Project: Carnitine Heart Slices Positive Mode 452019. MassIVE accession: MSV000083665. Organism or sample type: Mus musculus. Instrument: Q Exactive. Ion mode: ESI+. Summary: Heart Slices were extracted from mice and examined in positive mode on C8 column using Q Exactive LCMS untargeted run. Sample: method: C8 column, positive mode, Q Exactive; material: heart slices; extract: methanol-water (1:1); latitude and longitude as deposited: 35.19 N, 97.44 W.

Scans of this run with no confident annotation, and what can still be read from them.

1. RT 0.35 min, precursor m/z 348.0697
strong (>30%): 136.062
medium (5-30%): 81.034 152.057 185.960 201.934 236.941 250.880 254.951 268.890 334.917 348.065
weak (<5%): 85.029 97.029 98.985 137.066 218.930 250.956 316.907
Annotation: Likely 3'-AMP, Nc1ncnc2c1ncn2C1OC(CO)C(OP(=O)(O)O)C1O or a close isomer (C10H14N5O7P, [M+H]+). Class: Purine nucleotides.
Assigned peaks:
  98.985: H4O4P+
  97.029: C5H5O2+
  85.029: C4H5O2+
  81.034: C5H5O+
Ranked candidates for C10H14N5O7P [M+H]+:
  0.30 2'-Adenylic acid, Nc1ncnc2c1ncn2C1OC(CO)C(O)C1OP(=O)(O)O
  0.20 3'-AMP, Nc1ncnc2c1ncn2C1OC(CO)C(OP(=O)(O)O)C1O
  0.15 adenosine 5'-monophosphate, Nc1ncnc2c1ncn2C1OC(COP(=O)(O)O)C(O)C1O
  0.03 Nc1ncnc2c1ncn2C1OC(CO)C2OP(O)(O)(O)OC21
  0.03 Nc1ncnc2c1ncn2C1OC(CO)C(O)(P(=O)(O)O)C1O
  0.29 none of these

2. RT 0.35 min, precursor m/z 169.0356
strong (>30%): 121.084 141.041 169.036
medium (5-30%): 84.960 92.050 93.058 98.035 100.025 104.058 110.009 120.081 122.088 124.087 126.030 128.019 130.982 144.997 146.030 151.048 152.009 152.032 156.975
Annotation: The ion is C5H5N4O3+.

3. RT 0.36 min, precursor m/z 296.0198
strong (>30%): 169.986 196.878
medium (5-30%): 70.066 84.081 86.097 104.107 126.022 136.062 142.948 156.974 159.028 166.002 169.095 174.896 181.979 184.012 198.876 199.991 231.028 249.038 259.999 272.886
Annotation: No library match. Formula: undetermined. Fragments with one fitting formula: 86.097 C5H12N+, 84.081 C5H10N+, 70.066 C4H8N+. Often a marker: 84.081 (lysine or pipecolate immonium); isomers are possible.

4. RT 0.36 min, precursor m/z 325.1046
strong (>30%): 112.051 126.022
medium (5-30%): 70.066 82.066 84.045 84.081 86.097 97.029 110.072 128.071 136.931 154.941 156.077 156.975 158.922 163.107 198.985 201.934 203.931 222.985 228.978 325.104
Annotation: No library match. Formula: undetermined. Fragments with one fitting formula: 163.107 C6H15N2O3+, 156.077 C6H10N3O2+, 112.051 C4H6N3O+, 110.072 C5H8N3+, 97.029 C5H5O2+, 86.097 C5H12N+, 84.081 C5H10N+, 84.045 C4H6NO+, 82.066 C5H8N+, 70.066 C4H8N+. Often a marker: 110.072 (histidine immonium), 84.081 (lysine or pipecolate immonium), 84.045 (glutamate or glutamine fragment); isomers are possible.

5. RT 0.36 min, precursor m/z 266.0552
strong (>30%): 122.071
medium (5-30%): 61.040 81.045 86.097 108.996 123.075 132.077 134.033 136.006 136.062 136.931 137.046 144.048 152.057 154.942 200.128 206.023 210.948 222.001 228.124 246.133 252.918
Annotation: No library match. Formula: undetermined. Fragments with one fitting formula: 122.071 C6H8N3+, 86.097 C5H12N+, 81.045 C4H5N2+.

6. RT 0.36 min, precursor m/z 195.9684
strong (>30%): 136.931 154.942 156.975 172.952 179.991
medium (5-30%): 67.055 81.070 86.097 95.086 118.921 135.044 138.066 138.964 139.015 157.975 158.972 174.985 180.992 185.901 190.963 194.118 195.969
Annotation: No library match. Formula: undetermined.

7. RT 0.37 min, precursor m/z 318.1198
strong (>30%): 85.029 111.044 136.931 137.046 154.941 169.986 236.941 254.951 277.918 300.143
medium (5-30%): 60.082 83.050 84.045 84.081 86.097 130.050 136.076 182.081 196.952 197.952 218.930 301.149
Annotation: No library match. Formula: undetermined. Fragments with one fitting formula: 130.050 C5H8NO3+, 111.044 C6H7O2+, 86.097 C5H12N+, 85.029 C4H5O2+, 84.081 C5H10N+, 84.045 C4H6NO+, 83.050 C5H7O+, 60.082 C3H10N+. Often a marker: 86.097 (leucine or isoleucine immonium), 85.029 (the acylcarnitine marker), 84.081 (lysine or pipecolate immonium); isomers are possible.

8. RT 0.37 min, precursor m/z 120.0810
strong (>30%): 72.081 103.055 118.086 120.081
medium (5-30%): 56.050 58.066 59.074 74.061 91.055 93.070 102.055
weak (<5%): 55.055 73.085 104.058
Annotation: The ion is C8H10N+.

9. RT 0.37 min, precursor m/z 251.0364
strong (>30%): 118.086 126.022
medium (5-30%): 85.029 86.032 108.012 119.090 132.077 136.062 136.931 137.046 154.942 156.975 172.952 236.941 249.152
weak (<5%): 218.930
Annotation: Best ion formula, uncertain: C4H15N2O6S2+. This ion alone may not settle the call. Some main peaks are unassigned, so the spectrum may be mixed.

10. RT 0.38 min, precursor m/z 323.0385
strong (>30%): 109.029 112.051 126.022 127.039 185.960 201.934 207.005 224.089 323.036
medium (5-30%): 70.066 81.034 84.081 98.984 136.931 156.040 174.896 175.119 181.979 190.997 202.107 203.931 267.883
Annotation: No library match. Formula: undetermined. Neutral losses: C5H8O4 to 190.997. Fragments with one fitting formula: 112.051 C4H6N3O+, 109.029 C6H5O2+, 84.081 C5H10N+, 81.034 C5H5O+, 70.066 C4H8N+. Often a marker: 84.081 (lysine or pipecolate immonium), 70.066 (proline immonium); isomers are possible.

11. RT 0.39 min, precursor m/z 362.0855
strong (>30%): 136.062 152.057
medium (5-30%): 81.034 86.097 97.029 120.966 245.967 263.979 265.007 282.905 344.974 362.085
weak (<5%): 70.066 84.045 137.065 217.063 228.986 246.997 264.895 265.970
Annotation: Ion C11H17N5O7P+, likely [M+H]+ of C11H16N5O7P; structure open.
Assigned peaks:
  362.085: precursor
  97.029: C5H5O2+
  86.097: C5H12N+
  84.045: C4H6NO+
  81.034: C5H5O+
  70.066: C4H8N+
Ranked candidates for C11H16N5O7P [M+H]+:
  0.30 COP(=O)(O)OCC1OC(n2cnc3c(N)ncnc32)C(O)C1O
  0.04 COP(=O)(O)OC1C(CO)OC(n2cnc3c(N)ncnc32)C1O
  0.66 none of these

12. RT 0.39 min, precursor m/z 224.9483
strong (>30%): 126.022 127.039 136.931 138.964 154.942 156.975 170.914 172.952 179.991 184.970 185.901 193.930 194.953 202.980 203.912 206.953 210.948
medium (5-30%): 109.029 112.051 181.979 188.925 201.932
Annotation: Reads as inorganic or metal-containing ion.

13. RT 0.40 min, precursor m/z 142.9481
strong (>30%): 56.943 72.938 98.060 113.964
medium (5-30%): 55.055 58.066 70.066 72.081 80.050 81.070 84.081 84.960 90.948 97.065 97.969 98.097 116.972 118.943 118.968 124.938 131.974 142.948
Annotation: Reads as iron adduct ion (FeC3H5NS+).

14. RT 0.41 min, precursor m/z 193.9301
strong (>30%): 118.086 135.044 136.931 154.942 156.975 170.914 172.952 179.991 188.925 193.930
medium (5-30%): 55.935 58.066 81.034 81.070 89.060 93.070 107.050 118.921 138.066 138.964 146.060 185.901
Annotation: Reads as iron adduct ion (FeC3H5NO3Cl+). A better scan would help confirm this.

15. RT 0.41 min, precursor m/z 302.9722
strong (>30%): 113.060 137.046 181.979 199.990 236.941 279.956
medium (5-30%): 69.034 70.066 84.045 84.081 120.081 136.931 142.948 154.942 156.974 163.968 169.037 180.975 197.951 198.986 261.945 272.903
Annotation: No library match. Formula: undetermined. Fragments with one fitting formula: 84.081 C5H10N+, 84.045 C4H6NO+, 70.066 C4H8N+, 69.034 C4H5O+. Often a marker: 84.081 (lysine or pipecolate immonium), 84.045 (glutamate or glutamine fragment), 70.066 (proline immonium); isomers are possible.
